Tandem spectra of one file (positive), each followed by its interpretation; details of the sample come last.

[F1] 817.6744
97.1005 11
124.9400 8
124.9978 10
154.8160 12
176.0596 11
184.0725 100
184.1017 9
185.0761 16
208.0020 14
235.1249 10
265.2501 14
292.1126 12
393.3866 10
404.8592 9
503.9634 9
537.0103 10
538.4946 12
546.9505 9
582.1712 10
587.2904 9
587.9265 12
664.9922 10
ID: Tentative composition C46H94N2O7P+. This scan alone may not settle the call. Estimated probability 0.72. Observed at 381 s.

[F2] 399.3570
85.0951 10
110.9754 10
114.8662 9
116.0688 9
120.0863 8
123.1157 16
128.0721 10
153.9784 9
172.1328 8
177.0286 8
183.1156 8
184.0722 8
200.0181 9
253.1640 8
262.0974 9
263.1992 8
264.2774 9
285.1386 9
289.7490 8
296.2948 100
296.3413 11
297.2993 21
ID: Likely formula C23H46N2O3 ([M+H]+, ion C23H47N2O3+). This scan alone may not settle the call. Estimated probability 0.79. Observed at 405 s.
Ranked candidates for C23H46N2O3 [M+H]+: pendecamaine, CCCCCCCCCCCCCCCC(=O)NCCC[N+](C)(C)CC(=O)[O-]: 35%; other: 65%

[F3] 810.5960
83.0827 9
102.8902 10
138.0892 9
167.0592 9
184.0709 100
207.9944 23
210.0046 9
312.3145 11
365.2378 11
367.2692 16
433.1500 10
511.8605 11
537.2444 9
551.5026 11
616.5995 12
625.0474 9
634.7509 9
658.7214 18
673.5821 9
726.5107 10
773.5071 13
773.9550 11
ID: Tentative composition C46H85NO8P+. This scan alone may not settle the call. Observed at 405 s.

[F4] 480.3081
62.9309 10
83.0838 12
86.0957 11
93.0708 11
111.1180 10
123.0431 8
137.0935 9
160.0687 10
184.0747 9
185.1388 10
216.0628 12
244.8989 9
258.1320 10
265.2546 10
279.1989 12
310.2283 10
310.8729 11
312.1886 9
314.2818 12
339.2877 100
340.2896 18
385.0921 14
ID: Tentative composition C23H47NO7P+. Observed at 409 s.

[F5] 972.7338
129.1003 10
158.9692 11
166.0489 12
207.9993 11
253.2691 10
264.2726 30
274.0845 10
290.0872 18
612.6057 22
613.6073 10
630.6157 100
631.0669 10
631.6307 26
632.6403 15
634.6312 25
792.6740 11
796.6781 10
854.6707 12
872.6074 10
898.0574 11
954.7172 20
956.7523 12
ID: Mass differences fit C6H12O6 to 792.6740. Composition C54H102NO13+; not identified further. Observed at 452 s.

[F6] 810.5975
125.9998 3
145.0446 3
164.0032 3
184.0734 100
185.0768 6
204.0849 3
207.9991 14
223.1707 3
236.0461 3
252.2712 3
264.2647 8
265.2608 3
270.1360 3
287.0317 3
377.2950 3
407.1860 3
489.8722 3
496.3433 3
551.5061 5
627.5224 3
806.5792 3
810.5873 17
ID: Likely the lipid PC 38:4 (C46H84NO8P, [M+H]+). Estimated probability 0.74. Observed at 462 s.

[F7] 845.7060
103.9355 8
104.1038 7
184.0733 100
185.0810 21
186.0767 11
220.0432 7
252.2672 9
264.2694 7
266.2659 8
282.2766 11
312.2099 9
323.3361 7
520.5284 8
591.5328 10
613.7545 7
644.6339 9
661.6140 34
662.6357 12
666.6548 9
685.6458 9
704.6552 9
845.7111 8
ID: Tentative composition C48H98N2O7P+. This scan alone may not settle the call. Estimated probability 0.69. Observed at 465 s.

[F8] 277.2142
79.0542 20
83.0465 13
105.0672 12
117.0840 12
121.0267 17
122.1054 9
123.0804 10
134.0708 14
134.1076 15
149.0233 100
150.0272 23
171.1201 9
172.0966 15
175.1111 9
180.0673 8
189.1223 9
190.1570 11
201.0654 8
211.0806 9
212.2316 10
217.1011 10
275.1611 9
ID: By mass alone: 134.0708 C7H8N3+, 79.0542 C6H7+. Observed at 482 s.

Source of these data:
Organism or sample type: Homo sapiens sputum microbiota with fermented food microbes
Acquired on: maXis
Material: cystic fibrosis sputum
Treatment: co-culture with fermented food FF12
Data set: CF Sputum vs. Food
Accession: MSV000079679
